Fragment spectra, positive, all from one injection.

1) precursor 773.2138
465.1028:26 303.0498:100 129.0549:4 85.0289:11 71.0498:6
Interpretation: Fragment formulas: 465.1028 C21H21O12+, 303.0498 C15H11O7+, 85.0289 C4H5O2+, 71.0498 C4H7O+. Ion C33H41O21+, likely [M+H]+ of C33H40O21; structure open. Class: Flavonoids. RT 3.1 min.
Chance of each structure for C33H40O21 [M+H]+: CC1OC(OC2C(Oc3c(-c4ccc(O)c(O)c4)oc4cc(OC5OC(CO)C(O)C(O)C5O)cc(O)c4c3=O)OC(CO)C(O)C2O)C(O)C(O)C1O 8% | CC1OC(OCC2OC(Oc3c(-c4ccc(O)cc4)oc4cc(O)c(OC5OC(CO)C(O)C(O)C5O)c(O)c4c3=O)C(O)C(O)C2O)C(O)C(O)C1O 4% | CC1OC(OCC2OC(Oc3cc(O)c4c(=O)c(OC5OC(CO)C(O)C(O)C5O)c(-c5ccc(O)c(O)c5)oc4c3)C(O)C(O)C2O)C(O)C(O)C1O 3% | something else 85%

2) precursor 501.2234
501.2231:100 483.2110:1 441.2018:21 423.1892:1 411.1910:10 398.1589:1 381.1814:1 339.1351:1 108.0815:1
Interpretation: Assigned ions: 441.2018 C24H29N2O6+, 411.1910 C23H27N2O5+, 381.1814 C22H25N2O4+, 339.1351 C19H19N2O4+. Ion C26H33N2O8+, likely [M+H]+ of C26H32N2O8; structure open. RT 3.2 min.

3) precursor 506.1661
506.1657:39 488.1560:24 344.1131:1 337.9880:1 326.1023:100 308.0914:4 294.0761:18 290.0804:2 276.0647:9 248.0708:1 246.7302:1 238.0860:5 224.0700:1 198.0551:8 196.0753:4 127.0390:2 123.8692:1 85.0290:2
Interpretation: Main product ions: 488.1560 C24H26NO10+, 326.1023 C18H16NO5+. Ion C24H28NO11+, likely [M+H]+ of C24H27NO11; structure open. RT 3.2 min.

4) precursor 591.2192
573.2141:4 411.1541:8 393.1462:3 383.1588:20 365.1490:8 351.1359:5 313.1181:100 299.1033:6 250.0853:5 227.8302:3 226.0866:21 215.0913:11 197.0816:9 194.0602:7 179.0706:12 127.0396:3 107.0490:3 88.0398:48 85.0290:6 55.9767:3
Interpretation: Tentative composition C28H35N2O12+. This ion alone may not settle the call. RT 3.2 min.

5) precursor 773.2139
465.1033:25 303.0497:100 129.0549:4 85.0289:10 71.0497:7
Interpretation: Fragments: 465.1033 C21H21O12+, 303.0497 C15H11O7+, 85.0289 C4H5O2+. Ion C33H41O21+, likely [M+H]+ of C33H40O21; structure open. Class: Flavonoids. RT 3.1 min.
Chance of each structure for C33H40O21 [M+H]+: CC1OC(OC2C(Oc3c(-c4ccc(O)c(O)c4)oc4cc(OC5OC(CO)C(O)C(O)C5O)cc(O)c4c3=O)OC(CO)C(O)C2O)C(O)C(O)C1O 8% | CC1OC(OCC2OC(Oc3c(-c4ccc(O)cc4)oc4cc(O)c(OC5OC(CO)C(O)C(O)C5O)c(O)c4c3=O)C(O)C(O)C2O)C(O)C(O)C1O 4% | CC1OC(OCC2OC(Oc3cc(O)c4c(=O)c(OC5OC(CO)C(O)C(O)C5O)c(-c5ccc(O)c(O)c5)oc4c3)C(O)C(O)C2O)C(O)C(O)C1O 3% | something else 85%

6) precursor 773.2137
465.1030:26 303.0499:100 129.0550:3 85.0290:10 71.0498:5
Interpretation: Main product ions: 465.1030 C21H21O12+, 303.0499 C15H11O7+, 85.0290 C4H5O2+. Ion C33H41O21+, likely [M+H]+ of C33H40O21; structure open. Class: Flavonoids. RT 3.2 min.
Chance of each structure for C33H40O21 [M+H]+: CC1OC(OC2C(Oc3c(-c4ccc(O)c(O)c4)oc4cc(OC5OC(CO)C(O)C(O)C5O)cc(O)c4c3=O)OC(CO)C(O)C2O)C(O)C(O)C1O 8% | CC1OC(OCC2OC(Oc3c(-c4ccc(O)cc4)oc4cc(O)c(OC5OC(CO)C(O)C(O)C5O)c(O)c4c3=O)C(O)C(O)C2O)C(O)C(O)C1O 4% | CC1OC(OCC2OC(Oc3cc(O)c4c(=O)c(OC5OC(CO)C(O)C(O)C5O)c(-c5ccc(O)c(O)c5)oc4c3)C(O)C(O)C2O)C(O)C(O)C1O 3% | something else 85%

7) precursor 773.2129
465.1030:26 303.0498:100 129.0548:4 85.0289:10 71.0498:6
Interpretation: Fragment formulas: 465.1030 C21H21O12+, 303.0498 C15H11O7+, 85.0289 C4H5O2+, 71.0498 C4H7O+. Ion C33H41O21+, likely [M+H]+ of C33H40O21; structure open. Class: Flavonoids. RT 3.2 min.
Chance of each structure for C33H40O21 [M+H]+: CC1OC(OC2C(Oc3c(-c4ccc(O)c(O)c4)oc4cc(OC5OC(CO)C(O)C(O)C5O)cc(O)c4c3=O)OC(CO)C(O)C2O)C(O)C(O)C1O 8% | CC1OC(OCC2OC(Oc3c(-c4ccc(O)cc4)oc4cc(O)c(OC5OC(CO)C(O)C(O)C5O)c(O)c4c3=O)C(O)C(O)C2O)C(O)C(O)C1O 4% | CC1OC(OCC2OC(Oc3cc(O)c4c(=O)c(OC5OC(CO)C(O)C(O)C5O)c(-c5ccc(O)c(O)c5)oc4c3)C(O)C(O)C2O)C(O)C(O)C1O 3% | something else 85%

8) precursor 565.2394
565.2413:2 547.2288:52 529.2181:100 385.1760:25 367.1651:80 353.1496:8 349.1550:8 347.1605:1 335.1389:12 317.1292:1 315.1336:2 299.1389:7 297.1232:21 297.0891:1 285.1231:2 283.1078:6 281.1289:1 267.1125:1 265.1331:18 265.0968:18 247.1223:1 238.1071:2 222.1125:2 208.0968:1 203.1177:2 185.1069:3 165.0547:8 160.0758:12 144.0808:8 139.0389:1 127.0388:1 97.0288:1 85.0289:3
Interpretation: Fragments: 547.2288 C27H35N2O10+, 529.2181 C27H33N2O9+, 385.1760 C21H25N2O5+, 367.1651 C21H23N2O4+. Tentative composition C27H37N2O11+. RT 3.3 min.

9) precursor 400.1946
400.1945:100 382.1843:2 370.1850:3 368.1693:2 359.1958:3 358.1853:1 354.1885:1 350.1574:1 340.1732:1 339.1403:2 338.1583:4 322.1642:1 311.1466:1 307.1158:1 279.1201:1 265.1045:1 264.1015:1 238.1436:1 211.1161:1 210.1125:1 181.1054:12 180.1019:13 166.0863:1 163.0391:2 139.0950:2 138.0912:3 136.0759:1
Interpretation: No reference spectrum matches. No confident formula. Neutral losses: H2O to 382.1843, CH2O to 370.1850, CH4O to 368.1693, C2H4O2 to 340.1732. Fragments with one fitting formula: 166.0863 C9H12NO2+, 138.0912 C8H12NO+. RT 3.2 min.

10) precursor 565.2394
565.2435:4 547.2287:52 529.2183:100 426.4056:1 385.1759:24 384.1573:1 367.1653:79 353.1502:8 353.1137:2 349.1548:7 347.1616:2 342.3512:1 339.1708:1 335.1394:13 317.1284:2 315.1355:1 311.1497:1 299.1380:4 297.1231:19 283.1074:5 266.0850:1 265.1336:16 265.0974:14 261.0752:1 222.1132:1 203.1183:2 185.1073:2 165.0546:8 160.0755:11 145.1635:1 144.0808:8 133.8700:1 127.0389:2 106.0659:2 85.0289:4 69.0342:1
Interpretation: Assigned ions: 547.2287 C27H35N2O10+, 529.2183 C27H33N2O9+, 385.1759 C21H25N2O5+, 367.1653 C21H23N2O4+, 297.1231 C17H17N2O3+, 265.1336 C17H17N2O+. Tentative composition C27H37N2O11+. RT 3.3 min.

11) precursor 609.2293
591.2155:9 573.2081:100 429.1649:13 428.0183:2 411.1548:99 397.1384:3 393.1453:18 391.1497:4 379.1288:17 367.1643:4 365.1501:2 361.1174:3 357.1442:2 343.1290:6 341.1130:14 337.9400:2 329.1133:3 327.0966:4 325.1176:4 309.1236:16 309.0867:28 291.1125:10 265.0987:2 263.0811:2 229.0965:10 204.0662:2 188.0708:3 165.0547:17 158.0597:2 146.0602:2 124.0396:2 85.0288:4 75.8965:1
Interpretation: Peaks explained: 573.2081 C28H33N2O11+, 411.1548 C22H23N2O6+, 341.1130 C18H17N2O5+, 309.1236 C18H17N2O3+, 309.0867 C17H13N2O4+, 165.0547 C9H9O3+. Ion C28H37N2O13+, likely [M+H]+ of C28H36N2O13; structure open. RT 3.3 min.

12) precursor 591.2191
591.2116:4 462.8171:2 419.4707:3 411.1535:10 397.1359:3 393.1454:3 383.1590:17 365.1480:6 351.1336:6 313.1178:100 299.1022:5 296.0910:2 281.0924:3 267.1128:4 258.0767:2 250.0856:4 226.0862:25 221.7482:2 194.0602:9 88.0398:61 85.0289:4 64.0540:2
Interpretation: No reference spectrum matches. Ranked ion formulas (unconfirmed): C28H35N2O12+ (83% of fragment height). Fragments with one fitting formula: 88.0398 C3H6NO2+. RT 3.2 min.

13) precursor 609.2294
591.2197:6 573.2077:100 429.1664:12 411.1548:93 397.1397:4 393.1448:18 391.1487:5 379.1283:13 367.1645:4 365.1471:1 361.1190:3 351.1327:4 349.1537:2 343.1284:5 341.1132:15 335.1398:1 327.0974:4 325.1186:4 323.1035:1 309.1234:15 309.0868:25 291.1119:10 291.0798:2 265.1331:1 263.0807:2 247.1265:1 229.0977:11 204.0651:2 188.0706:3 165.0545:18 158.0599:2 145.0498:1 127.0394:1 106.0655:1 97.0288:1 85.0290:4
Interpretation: Fragments: 573.2077 C28H33N2O11+, 411.1548 C22H23N2O6+, 341.1132 C18H17N2O5+, 309.1234 C18H17N2O3+, 309.0868 C17H13N2O4+, 165.0545 C9H9O3+. Ion C28H37N2O13+, likely [M+H]+ of C28H36N2O13; structure open. RT 3.3 min.

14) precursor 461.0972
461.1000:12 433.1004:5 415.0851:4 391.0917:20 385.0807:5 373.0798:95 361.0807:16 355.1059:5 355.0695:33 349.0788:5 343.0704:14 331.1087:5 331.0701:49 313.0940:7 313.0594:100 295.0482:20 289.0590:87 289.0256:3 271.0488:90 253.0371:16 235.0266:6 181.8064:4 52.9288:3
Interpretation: Likely metal adduct ion. RT 3.2 min.

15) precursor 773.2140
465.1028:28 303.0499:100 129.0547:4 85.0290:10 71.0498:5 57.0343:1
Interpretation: Fragments: 465.1028 C21H21O12+, 303.0499 C15H11O7+, 85.0290 C4H5O2+. Ion C33H41O21+, likely [M+H]+ of C33H40O21; structure open. RT 3.2 min.
Chance of each structure for C33H40O21 [M+H]+: CC1OC(OC2C(Oc3c(-c4ccc(O)c(O)c4)oc4cc(OC5OC(CO)C(O)C(O)C5O)cc(O)c4c3=O)OC(CO)C(O)C2O)C(O)C(O)C1O 8% | CC1OC(OCC2OC(Oc3c(-c4ccc(O)cc4)oc4cc(O)c(OC5OC(CO)C(O)C(O)C5O)c(O)c4c3=O)C(O)C(O)C2O)C(O)C(O)C1O 4% | CC1OC(OCC2OC(Oc3cc(O)c4c(=O)c(OC5OC(CO)C(O)C(O)C5O)c(-c5ccc(O)c(O)c5)oc4c3)C(O)C(O)C2O)C(O)C(O)C1O 3% | something else 85%

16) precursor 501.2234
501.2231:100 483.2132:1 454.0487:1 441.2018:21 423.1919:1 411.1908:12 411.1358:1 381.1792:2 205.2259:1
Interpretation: Fragments: 483.2132 C26H31N2O7+, 441.2018 C24H29N2O6+, 423.1919 C24H27N2O5+, 411.1908 C23H27N2O5+. Ion C26H33N2O8+, likely [M+H]+ of C26H32N2O8; structure open. RT 3.2 min.

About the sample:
Organism: Hedera canariensis
MS platform: Orbitrap Fusion
This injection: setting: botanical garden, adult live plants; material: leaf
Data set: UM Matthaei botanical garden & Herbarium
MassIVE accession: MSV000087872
